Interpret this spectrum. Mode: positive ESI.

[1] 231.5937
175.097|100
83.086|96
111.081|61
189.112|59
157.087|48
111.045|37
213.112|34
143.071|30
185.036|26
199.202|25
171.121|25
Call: Formula: undetermined. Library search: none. RT 17.6 min. Collision energy 25.

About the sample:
Species: Mus musculus
MS platform: Thermo Q Exactive Plus Orbitrap
Time: 16 weeks
Method: positive mode, reversed phase C18
Genotype: wild type
Treatment: normal diet
Material: liver
Run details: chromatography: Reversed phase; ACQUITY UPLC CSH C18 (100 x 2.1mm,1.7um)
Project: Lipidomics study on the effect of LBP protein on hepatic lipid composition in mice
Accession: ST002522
